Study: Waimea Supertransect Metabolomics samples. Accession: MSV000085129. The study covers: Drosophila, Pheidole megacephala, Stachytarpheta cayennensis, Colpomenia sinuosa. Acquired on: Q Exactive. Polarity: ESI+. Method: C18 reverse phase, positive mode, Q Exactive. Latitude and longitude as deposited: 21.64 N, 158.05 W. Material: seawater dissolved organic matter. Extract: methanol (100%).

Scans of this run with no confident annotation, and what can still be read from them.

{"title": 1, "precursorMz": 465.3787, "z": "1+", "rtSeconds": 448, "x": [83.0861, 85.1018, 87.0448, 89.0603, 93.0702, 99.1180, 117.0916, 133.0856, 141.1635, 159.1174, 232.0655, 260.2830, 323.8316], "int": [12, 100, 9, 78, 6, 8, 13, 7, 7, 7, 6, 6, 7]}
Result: Tentatively CCCCCCCCCCCCCOCCOCCOCCOCCOCCOCCO or a related isomer (C25H52O7, [M+H]+). Confidence 0.52.
Possible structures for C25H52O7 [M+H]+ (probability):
- CCCCCCCCCCOCC(C)OCC(C)OCC(C)OCCOCCOCCO (in silico): 9%
- CCCCCCCCCCOCCOCCOCCOCCOCCOCCOC(C)C: 8%
- CCCCCCCCCCCCCOCCOCCOCCOCCOCCOCCO: 7%
- CCCCCCCCCCCOCC(C)OCC(C)OCCOCCOCCOCCO (in silico): 3%
- other: 73%

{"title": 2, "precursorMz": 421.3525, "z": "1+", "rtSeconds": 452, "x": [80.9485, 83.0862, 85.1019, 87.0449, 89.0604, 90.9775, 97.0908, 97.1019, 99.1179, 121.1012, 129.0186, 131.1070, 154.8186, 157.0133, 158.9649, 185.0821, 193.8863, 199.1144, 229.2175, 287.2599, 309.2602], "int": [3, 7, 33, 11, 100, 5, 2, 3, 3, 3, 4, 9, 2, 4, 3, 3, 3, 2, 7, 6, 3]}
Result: Likely formula C23H48O6 ([M+H]+, ion C23H49O6+). Confidence 0.84.

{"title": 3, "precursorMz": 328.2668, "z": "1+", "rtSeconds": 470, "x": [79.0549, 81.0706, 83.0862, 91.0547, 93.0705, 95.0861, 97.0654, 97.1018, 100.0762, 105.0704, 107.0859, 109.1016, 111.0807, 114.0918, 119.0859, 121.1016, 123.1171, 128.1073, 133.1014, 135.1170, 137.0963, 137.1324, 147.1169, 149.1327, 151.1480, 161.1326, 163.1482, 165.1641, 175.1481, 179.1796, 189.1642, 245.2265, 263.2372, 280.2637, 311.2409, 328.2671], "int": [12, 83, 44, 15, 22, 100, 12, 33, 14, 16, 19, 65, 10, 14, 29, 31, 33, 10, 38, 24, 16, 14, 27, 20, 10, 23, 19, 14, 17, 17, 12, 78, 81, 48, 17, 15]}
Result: Formula candidates: C19H38NOS+ (100% of fragment height). Losses from the precursor: NH3 to 311.2409, CH4S to 280.2637. Low-mass fragments fit 123.1171 C9H15+, 121.1016 C9H13+, 119.0859 C9H11+, 109.1016 C8H13+, 97.1018 C7H13+, 95.0861 C7H11+, 83.0862 C6H11+, 81.0706 C6H9+.

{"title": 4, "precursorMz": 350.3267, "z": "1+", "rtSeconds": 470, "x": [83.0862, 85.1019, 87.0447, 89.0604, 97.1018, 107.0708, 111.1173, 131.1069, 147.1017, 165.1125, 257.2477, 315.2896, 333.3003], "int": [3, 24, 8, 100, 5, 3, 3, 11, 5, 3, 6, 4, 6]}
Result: Fragments: 131.1069 C7H15O2+, 87.0447 C4H7O2+, 85.1019 C6H13+. Tentatively 2-[2-(2-tridecoxyethoxy)ethoxy]ethanol, CCCCCCCCCCCCCOCCOCCOCCO or a related isomer (C19H40O4, [M+NH4]+). Confidence 0.52.
Possible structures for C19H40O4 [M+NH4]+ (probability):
- 2-[2-(2-tridecoxyethoxy)ethoxy]ethanol, CCCCCCCCCCCCCOCCOCCOCCO: 28%
- 2-[2-[2-(11-methyldodecoxy)ethoxy]ethoxy]ethanol, CC(C)CCCCCCCCCCOCCOCCOCCO: 5%
- CCCCCCCCCCCCOCCCOCCOCCO (in silico): 3%
- other: 64%

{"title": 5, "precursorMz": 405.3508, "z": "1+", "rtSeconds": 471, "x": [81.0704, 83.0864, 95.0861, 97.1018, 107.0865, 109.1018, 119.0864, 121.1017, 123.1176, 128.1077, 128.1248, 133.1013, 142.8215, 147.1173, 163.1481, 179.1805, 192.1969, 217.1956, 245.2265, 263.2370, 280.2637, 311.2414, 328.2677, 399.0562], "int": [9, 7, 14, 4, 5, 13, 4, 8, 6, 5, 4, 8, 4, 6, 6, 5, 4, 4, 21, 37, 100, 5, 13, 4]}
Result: Low-mass fragments fit 147.1173 C11H15+, 133.1013 C10H13+, 123.1176 C9H15+, 121.1017 C9H13+, 109.1018 C8H13+, 95.0861 C7H11+, 83.0864 C6H11+, 81.0704 C6H9+.

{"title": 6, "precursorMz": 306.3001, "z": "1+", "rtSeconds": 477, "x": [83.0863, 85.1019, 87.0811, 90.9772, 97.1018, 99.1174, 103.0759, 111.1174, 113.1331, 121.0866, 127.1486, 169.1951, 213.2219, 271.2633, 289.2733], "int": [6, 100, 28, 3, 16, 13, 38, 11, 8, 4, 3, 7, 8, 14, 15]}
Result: Main product ions: 271.2633 C17H35O2+, 103.0759 C5H11O2+, 99.1174 C7H15+, 97.1018 C7H13+, 87.0811 C5H11O+, 85.1019 C6H13+. Tentative composition C17H40NO3+. Confidence 0.81.

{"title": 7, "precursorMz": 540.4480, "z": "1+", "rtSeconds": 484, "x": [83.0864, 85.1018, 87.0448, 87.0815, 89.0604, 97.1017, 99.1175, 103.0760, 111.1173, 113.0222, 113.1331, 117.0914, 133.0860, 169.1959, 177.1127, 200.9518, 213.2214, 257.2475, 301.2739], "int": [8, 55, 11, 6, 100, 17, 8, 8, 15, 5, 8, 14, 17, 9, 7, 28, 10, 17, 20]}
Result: Fragments: 257.2475 C16H33O2+, 111.1173 C8H15+, 97.1017 C7H13+, 85.1018 C6H13+. Tentatively CCCCCCCCCCCCCCOCCOCCOCCOCCOCCOCCOCCO or a related isomer (C28H58O8, [M+NH4]+). Likely class: Organooxygen compounds. Confidence 0.52.
Possible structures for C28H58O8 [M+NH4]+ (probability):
- CCCCCCCCCCCCCCOCCOCCOCCOCCOCCOCCOCCO: 16%
- CCCCCCCCCCCCOCC(C)OCC(C)OCCOCCOCCOCCOCCO: 6%
- other: 78%

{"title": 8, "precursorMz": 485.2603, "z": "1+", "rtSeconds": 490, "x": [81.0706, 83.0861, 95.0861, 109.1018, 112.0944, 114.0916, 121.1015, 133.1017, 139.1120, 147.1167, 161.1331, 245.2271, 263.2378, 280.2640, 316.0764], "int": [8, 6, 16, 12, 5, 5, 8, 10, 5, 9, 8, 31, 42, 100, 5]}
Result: Formula candidates: C22H37N4O8+ (92% of fragment height). Low-mass fragments fit 161.1331 C12H17+, 147.1167 C11H15+, 133.1017 C10H13+, 121.1015 C9H13+, 109.1018 C8H13+, 95.0861 C7H11+, 83.0861 C6H11+, 81.0706 C6H9+.

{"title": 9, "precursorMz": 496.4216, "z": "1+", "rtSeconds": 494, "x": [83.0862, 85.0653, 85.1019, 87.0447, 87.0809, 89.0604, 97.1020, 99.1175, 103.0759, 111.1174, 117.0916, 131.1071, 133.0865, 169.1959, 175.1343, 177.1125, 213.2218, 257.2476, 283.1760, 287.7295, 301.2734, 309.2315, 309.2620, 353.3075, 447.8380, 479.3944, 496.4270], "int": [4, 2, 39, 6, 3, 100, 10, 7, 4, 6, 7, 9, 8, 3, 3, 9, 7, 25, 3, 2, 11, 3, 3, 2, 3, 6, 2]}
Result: Tentatively 3,6,9,12,15,18-Hexaoxadotriacontan-1-ol, CCCCCCCCCCCCCCOCCOCCOCCOCCOCCOCCO or a related isomer (C26H54O7, [M+NH4]+). Confidence 0.53.
Possible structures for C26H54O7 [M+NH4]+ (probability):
- 3,6,9,12,15,18-Hexaoxadotriacontan-1-ol, CCCCCCCCCCCCCCOCCOCCOCCOCCOCCOCCO: 19%
- CCCCCCCCCCCCOCCOCCOCCOCCOCC(C)OCC(C)O (in silico): 4%
- other: 77%

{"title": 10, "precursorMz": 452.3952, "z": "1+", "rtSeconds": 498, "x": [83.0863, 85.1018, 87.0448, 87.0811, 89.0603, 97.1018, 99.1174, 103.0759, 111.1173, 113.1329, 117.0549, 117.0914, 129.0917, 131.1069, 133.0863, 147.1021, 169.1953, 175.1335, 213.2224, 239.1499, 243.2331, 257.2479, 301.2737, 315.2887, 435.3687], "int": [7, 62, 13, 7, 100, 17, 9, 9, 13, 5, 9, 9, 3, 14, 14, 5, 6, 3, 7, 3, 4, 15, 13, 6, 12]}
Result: Peaks explained: 131.1069 C7H15O2+, 97.1018 C7H13+, 85.1018 C6H13+. Tentatively CCCCCCCCCCCCCCOCCOCCOCCOCCOCCO or a related isomer (C24H50O6, [M+NH4]+). Confidence 0.52.

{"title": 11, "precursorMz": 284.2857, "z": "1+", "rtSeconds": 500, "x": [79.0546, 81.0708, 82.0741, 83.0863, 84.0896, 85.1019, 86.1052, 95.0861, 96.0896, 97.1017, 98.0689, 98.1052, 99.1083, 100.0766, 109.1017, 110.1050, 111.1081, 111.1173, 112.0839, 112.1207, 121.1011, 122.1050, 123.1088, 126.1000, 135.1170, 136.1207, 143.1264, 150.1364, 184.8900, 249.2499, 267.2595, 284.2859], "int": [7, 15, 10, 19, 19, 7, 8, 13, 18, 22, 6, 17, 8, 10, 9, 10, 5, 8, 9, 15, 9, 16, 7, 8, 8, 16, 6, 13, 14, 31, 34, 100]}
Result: Tentative composition C18H36NO+. The selected precursor is its M+2 isotope peak.

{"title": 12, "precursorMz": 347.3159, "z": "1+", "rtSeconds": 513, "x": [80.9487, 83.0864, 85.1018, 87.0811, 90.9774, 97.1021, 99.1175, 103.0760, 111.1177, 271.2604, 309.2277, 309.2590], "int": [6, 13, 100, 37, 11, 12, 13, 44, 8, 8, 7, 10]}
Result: Fragment formulas: 103.0760 C5H11O2+, 87.0811 C5H11O+, 85.1018 C6H13+, 83.0864 C6H11+. Likely formula C20H42O4 ([M+H]+, ion C20H43O4+). Confidence 0.94.
Possible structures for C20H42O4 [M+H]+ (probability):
- 2-[2-(2-tetradecoxyethoxy)ethoxy]ethanol, CCCCCCCCCCCCCCOCCOCCOCCO: 16%
- CCCCCCCCCCCCOCCOCC(C)OCC(C)O (in silico): 5%
- other: 79%

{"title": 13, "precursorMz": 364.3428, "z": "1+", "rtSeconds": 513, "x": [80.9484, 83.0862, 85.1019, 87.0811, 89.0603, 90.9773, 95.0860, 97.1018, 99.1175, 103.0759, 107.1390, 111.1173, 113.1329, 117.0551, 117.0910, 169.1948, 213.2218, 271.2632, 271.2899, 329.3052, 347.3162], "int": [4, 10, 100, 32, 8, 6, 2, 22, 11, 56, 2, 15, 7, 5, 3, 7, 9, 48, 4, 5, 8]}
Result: Fragment formulas: 103.0759 C5H11O2+, 85.1019 C6H13+. Likely formula C20H42O4 ([M+NH4]+, ion C20H46NO4+). Confidence 0.87.
Possible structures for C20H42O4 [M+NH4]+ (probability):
- 2-[2-(2-tetradecoxyethoxy)ethoxy]ethanol, CCCCCCCCCCCCCCOCCOCCOCCO: 10%
- CCCCCCCCCCCCOCCOCC(C)OCC(C)O (in silico): 6%
- other: 84%

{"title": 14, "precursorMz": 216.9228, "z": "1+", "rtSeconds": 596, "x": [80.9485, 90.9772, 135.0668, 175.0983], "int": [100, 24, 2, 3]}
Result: Reads as inorganic or metal-containing ion. Confidence 0.80.

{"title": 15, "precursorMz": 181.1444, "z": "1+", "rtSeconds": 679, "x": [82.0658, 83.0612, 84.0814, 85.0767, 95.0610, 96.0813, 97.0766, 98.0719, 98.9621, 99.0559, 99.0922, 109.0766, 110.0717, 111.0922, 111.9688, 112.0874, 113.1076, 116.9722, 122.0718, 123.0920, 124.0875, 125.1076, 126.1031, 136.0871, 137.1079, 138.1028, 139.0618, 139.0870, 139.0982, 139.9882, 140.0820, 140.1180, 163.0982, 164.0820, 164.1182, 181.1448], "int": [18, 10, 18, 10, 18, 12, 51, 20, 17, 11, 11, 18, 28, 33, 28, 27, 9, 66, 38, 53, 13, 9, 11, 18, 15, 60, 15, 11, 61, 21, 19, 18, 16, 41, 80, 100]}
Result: Fragments: 164.1182 C9H14N3+, 139.0982 C6H11N4+, 138.1028 C7H12N3+, 123.0920 C7H11N2+, 122.0718 C6H8N3+, 97.0766 C5H9N2+. Tentative composition C9H17N4+. Confidence 0.88.

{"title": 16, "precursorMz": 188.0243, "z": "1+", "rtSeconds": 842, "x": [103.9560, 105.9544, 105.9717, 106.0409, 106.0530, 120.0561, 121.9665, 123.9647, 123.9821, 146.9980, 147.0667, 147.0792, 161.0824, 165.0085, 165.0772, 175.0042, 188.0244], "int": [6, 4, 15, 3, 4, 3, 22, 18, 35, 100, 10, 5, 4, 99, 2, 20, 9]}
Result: Reads as iron adduct ion (FeC5H12N2O2+). Confidence 0.65.
